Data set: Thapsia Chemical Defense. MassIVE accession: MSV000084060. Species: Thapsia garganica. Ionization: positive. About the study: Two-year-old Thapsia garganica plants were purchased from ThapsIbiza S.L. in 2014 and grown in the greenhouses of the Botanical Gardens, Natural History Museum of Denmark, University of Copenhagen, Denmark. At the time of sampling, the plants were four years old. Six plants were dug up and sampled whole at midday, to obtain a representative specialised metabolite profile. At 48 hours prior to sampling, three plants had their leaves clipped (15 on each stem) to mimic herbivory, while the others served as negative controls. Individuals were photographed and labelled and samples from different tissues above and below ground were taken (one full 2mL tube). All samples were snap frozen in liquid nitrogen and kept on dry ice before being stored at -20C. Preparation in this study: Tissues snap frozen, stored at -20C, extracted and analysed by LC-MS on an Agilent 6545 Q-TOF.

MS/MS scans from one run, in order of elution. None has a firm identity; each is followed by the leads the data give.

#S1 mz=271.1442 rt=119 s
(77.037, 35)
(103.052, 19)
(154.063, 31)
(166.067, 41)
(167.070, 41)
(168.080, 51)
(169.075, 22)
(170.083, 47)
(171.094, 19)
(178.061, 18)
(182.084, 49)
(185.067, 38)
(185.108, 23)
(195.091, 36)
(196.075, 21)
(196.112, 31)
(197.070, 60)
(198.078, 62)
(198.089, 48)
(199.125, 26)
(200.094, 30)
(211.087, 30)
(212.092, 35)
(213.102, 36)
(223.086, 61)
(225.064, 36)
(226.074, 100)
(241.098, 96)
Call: C16H19N2O2+; most likely C16H18N2O2 as [M+H]+. No structure assigned. A better scan would help confirm this.
Peak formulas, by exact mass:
  m/z 77.037 C6H5+
  m/z 168.080 C12H10N+
  m/z 169.075 C11H9N2+
  m/z 170.083 C11H10N2+•
  m/z 182.084 C12H10N2+•
  m/z 185.108 C12H13N2+
  m/z 195.091 C13H11N2+
  m/z 196.075 C13H10NO+
  m/z 196.112 C14H14N+
  m/z 197.070 C12H9N2O+
  m/z 198.078 C12H10N2O+•
  m/z 200.094 C12H12N2O+•
  m/z 211.087 C13H11N2O+
  m/z 212.092 C13H12N2O+•
  m/z 213.102 C13H13N2O+
  m/z 223.086 C14H11N2O+
  m/z 241.098 C14H13N2O2+

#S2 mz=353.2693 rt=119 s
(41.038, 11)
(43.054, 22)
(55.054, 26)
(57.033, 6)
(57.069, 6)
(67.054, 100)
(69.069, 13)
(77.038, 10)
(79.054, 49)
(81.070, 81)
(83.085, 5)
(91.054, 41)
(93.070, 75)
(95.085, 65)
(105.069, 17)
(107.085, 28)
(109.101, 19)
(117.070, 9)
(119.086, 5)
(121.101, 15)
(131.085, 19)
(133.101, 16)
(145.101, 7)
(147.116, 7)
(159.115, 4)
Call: Probably MG 18:3, C21H36O4, as [M+H]+.
Peak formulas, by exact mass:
  m/z 41.038 C3H5+
  m/z 43.054 C3H7+
  m/z 55.054 C4H7+
  m/z 57.033 C3H5O+
  m/z 57.069 C4H9+
  m/z 67.054 C5H7+
  m/z 69.069 C5H9+
  m/z 77.038 C6H5+
  m/z 79.054 C6H7+
  m/z 81.070 C6H9+
  m/z 83.085 C6H11+
  m/z 91.054 C7H7+
  m/z 93.070 C7H9+
  m/z 95.085 C7H11+
  m/z 105.069 C8H9+
  m/z 107.085 C8H11+
  m/z 109.101 C8H13+
  m/z 117.070 C9H9+
  m/z 119.086 C9H11+
  m/z 121.101 C9H13+
  m/z 131.085 C10H11+
  m/z 133.101 C10H13+
  m/z 145.101 C11H13+
  m/z 147.116 C11H15+

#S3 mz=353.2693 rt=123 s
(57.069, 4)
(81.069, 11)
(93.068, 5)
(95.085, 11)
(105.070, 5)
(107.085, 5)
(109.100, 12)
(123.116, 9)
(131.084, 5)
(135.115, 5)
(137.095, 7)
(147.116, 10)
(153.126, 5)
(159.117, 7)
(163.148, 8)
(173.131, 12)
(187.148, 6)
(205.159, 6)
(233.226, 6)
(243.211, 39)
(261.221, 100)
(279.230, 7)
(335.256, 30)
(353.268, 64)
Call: Tentatively the lipid MG 18:3 (C21H36O4, [M+H]+).
Peak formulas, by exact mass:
  m/z 57.069 C4H9+
  m/z 81.069 C6H9+
  m/z 93.068 C7H9+
  m/z 95.085 C7H11+
  m/z 105.070 C8H9+
  m/z 107.085 C8H11+
  m/z 109.100 C8H13+
  m/z 123.116 C9H15+
  m/z 131.084 C10H11+
  m/z 137.095 C9H13O+
  m/z 147.116 C11H15+
  m/z 153.126 C10H17O+
  m/z 159.117 C12H15+
  m/z 163.148 C12H19+
  m/z 173.131 C13H17+
  m/z 187.148 C14H19+
  m/z 205.159 C14H21O+
  m/z 233.226 C17H29+
  m/z 243.211 C18H27+
  m/z 261.221 C18H29O+
  m/z 279.230 C18H31O2+
  m/z 335.256 C21H35O3+
  m/z 353.268 precursor

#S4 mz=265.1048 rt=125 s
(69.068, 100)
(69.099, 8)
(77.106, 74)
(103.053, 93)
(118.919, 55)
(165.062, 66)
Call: Tentative composition C12H18NaO5+. A better scan would help confirm this. Much of the strong signal is not assigned to this ion.

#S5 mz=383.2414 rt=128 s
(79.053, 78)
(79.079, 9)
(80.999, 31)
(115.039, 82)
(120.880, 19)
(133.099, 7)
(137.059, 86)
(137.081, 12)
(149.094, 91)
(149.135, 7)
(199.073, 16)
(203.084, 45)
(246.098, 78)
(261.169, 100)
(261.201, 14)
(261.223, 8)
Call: Tentatively the lipid MG 16:1;O2 (C19H36O6, [M+Na]+). This ion alone may not settle the call.
Peak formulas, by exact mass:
  m/z 79.053 C6H7+
  m/z 115.039 C5H7O3+
  m/z 137.059 C8H9O2+
  m/z 137.081 C5H13O4+
  m/z 149.094 C8H14NaO+
  m/z 261.169 C13H25O5+

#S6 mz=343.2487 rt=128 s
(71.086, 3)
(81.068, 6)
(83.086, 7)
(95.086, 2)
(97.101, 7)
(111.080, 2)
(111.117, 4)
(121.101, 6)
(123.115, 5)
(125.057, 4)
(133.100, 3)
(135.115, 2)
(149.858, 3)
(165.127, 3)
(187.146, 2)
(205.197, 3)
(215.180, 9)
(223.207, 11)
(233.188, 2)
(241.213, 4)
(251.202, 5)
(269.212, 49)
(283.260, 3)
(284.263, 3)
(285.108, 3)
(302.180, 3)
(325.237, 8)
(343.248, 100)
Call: C19H35O5+; most likely C19H34O5 as [M+H]+. No structure assigned.
Possible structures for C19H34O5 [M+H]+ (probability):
  0.09 2-(hydroxymethyl)-1,4-dioxacycloicosane-5,20-dione, O=C1CCCCCCCCCCCCCCC(=O)OC(CO)CO1
  0.05 3-hydroxy-1,5-dioxacyclohenicosane-6,21-dione, O=C1CCCCCCCCCCCCCCC(=O)OCC(O)CO1
  0.86 other
Peak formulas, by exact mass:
  m/z 71.086 C5H11+
  m/z 83.086 C6H11+
  m/z 95.086 C7H11+
  m/z 97.101 C7H13+
  m/z 111.080 C7H11O+
  m/z 111.117 C8H15+
  m/z 121.101 C9H13+
  m/z 123.115 C9H15+
  m/z 133.100 C10H13+
  m/z 135.115 C10H15+
  m/z 165.127 C11H17O+
  m/z 215.180 C16H23+
  m/z 223.207 C15H27O+
  m/z 233.188 C16H25O+
  m/z 269.212 C16H29O3+
  m/z 325.237 C19H33O4+
  m/z 343.248 precursor

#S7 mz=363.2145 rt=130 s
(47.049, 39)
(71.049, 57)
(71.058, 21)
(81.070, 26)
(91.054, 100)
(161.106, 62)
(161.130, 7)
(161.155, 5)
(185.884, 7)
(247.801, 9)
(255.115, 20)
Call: Small ions: 91.054 C7H7+, 81.070 C6H9+, 47.049 C2H7O+. Formula: undetermined. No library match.

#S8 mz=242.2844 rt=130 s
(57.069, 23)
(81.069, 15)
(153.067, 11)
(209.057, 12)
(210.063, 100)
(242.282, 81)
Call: The ion is C16H36N+. Much of the strong signal is not assigned to this ion.

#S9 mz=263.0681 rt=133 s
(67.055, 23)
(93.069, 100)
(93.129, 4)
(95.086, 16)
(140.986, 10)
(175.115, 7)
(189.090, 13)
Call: Tentative composition C15H12NaO3+. A better scan would help confirm this.
Peak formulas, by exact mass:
  m/z 67.055 C5H7+
  m/z 93.069 C7H9+

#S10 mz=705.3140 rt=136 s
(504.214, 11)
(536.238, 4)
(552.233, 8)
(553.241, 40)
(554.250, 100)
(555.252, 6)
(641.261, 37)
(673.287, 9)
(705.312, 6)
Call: Candidate ion formulas, none certain: C38H49N4O5S2+ 0.23. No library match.

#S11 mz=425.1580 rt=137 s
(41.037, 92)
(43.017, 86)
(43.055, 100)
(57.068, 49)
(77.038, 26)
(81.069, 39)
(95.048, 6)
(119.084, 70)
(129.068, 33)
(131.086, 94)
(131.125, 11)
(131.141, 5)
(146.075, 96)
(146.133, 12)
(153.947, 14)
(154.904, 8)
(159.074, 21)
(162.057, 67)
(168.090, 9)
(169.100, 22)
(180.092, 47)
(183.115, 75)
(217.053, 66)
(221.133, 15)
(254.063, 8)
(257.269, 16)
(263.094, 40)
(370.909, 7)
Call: Tentative composition C22H26NaO7+. A better scan would help confirm this.
Peak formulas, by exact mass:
  m/z 43.017 C2H3O+
  m/z 43.055 C3H7+
  m/z 77.038 C6H5+
  m/z 81.069 C6H9+
  m/z 95.048 C6H7O+
  m/z 131.086 C10H11+
  m/z 169.100 C13H13+
  m/z 180.092 C14H12+•
  m/z 221.133 C17H17+

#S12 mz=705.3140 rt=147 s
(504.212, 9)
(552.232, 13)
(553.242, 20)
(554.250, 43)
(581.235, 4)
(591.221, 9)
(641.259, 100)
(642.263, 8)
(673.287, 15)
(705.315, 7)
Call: Precursor loses CH4O to 673.287. Candidate ion formulas, none certain: C38H49N4O5S2+ 0.23. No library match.

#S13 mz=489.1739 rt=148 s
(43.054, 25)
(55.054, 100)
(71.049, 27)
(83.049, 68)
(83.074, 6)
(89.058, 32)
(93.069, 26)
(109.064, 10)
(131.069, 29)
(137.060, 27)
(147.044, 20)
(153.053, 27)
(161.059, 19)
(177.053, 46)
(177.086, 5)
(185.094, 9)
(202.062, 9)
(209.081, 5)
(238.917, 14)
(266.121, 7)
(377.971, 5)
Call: C23H30NaO10+; most likely C23H30O10 as [M+Na]+. No structure assigned. Likely class: Benzodioxoles. A better scan would help confirm this.
Possible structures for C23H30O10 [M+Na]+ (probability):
  0.38 CC=C(C)C(=O)OC(c1cc(OC)c2c(c1)OCO2)C(C)OC(=O)C(C)(O)C(C)OC(C)=O
  0.62 other
Peak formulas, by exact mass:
  m/z 43.054 C3H7+
  m/z 55.054 C4H7+
  m/z 71.049 C4H7O+
  m/z 83.049 C5H7O+
  m/z 89.058 C4H9O2+
  m/z 93.069 C7H9+
  m/z 109.064 C7H9O+
  m/z 131.069 C6H11O3+
  m/z 137.060 C8H9O2+
  m/z 147.044 C9H7O2+
  m/z 153.053 C8H9O3+
  m/z 161.059 C10H9O2+
  m/z 177.053 C8H10NaO3+
  m/z 209.081 C11H13O4+

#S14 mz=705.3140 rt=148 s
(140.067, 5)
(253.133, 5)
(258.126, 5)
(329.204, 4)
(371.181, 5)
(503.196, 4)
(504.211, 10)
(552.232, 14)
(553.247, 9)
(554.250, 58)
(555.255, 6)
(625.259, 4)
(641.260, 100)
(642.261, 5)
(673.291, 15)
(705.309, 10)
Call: Candidate ion formulas, none certain: C38H49N4O5S2+ 0.20. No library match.

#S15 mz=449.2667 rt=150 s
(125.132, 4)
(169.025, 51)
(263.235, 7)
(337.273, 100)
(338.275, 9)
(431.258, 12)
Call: Tentatively CCCCCC=CCC=CCCCCCCCC(=O)OCC(O)COP(=O)(O)OC or a related isomer (C22H41O7P, [M+H]+). Likely class: Glycerophospholipids.
Possible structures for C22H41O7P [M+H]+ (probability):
  0.43 CCCCCC=CCC=CCCCCCCCC(=O)OCC(O)COP(=O)(O)OC
  0.05 CCCCCC=CCC=CCCCCCCCC(=O)OC(CO)COP(=O)(O)OC (in silico)
  0.52 other
Peak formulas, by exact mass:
  m/z 125.132 C9H17+
  m/z 169.025 C4H10O5P+
  m/z 263.235 C18H31O+
  m/z 337.273 C21H37O3+

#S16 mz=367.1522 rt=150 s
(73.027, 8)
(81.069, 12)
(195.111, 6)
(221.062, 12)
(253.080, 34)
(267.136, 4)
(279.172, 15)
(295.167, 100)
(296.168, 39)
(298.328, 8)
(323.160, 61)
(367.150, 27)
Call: Tentative composition C20H24NaO5+.
Peak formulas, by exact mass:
  m/z 81.069 C6H9+
  m/z 323.160 C19H24NaO3+
  m/z 367.150 precursor

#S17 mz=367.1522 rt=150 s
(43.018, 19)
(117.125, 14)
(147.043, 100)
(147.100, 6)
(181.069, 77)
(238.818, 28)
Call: The ion is C20H24NaO5+. This ion alone may not settle the call. Much of the strong signal is not assigned to this ion.

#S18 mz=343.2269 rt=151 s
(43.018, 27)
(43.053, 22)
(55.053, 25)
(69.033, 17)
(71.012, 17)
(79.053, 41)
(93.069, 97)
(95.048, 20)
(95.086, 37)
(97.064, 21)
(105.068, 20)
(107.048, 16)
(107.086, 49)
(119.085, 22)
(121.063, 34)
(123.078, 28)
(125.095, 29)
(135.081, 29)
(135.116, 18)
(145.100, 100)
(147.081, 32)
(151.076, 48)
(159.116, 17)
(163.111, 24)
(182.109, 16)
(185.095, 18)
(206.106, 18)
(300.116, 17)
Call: C22H31O3+; most likely C22H30O3 as [M+H]+. No structure assigned.
Possible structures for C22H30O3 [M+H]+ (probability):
  0.19 6alpha-Methylpregn-4-ene-3,11,20-trione, CC(=O)C1CCC2C3CC(C)C4=CC(=O)CCC4(C)C3C(=O)CC12C
  0.04 2alpha-Methylpregn-4-ene-3,11,20-trione, CC(=O)C1CCC2C3CCC4=CC(=O)C(C)CC4(C)C3C(=O)CC12C
  0.03 CC(=O)C1=C(C)CC2C3CCC4CC(=O)CCC4(C)C3C(=O)CC12C
  0.03 CC(=O)C1CCC2C3CCC4=CC(=O)CCC4(C)C3(C)C(=O)CC12C
  0.71 other
Peak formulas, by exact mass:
  m/z 43.018 C2H3O+
  m/z 43.053 C3H7+
  m/z 55.053 C4H7+
  m/z 69.033 C4H5O+
  m/z 71.012 C3H3O2+
  m/z 79.053 C6H7+
  m/z 93.069 C7H9+
  m/z 95.048 C6H7O+
  m/z 95.086 C7H11+
  m/z 97.064 C6H9O+
  m/z 107.048 C7H7O+
  m/z 107.086 C8H11+
  m/z 119.085 C9H11+
  m/z 121.063 C8H9O+
  m/z 125.095 C8H13O+
  m/z 135.081 C9H11O+
  m/z 135.116 C10H15+
  m/z 145.100 C11H13+
  m/z 147.081 C10H11O+
  m/z 151.076 C9H11O2+
  m/z 159.116 C12H15+
  m/z 163.111 C11H15O+
  m/z 182.109 C14H14+•
  m/z 185.095 C13H13O+

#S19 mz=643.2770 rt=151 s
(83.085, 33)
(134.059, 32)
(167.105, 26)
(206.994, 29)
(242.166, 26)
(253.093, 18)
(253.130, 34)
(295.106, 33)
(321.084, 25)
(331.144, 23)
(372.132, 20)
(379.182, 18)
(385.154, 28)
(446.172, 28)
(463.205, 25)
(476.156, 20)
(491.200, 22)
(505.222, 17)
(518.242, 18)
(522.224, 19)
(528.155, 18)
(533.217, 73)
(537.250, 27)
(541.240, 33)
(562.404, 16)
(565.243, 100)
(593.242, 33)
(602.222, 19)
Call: C35H39N4O8+; most likely C35H38N4O8 as [M+H]+. No structure assigned. A better scan would help confirm this.
Peak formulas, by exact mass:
  m/z 83.085 C6H11+
  m/z 167.105 C10H15O2+
  m/z 242.166 C17H22O+•
  m/z 295.106 C17H15N2O3+
  m/z 331.144 C21H19N2O2+
  m/z 372.132 C22H18N3O3+
  m/z 385.154 C24H21N2O3+
  m/z 463.205 C23H31N2O8+
  m/z 476.156 C26H24N2O7+•
  m/z 518.242 C33H32N3O3+
  m/z 565.243 C33H33N4O5+
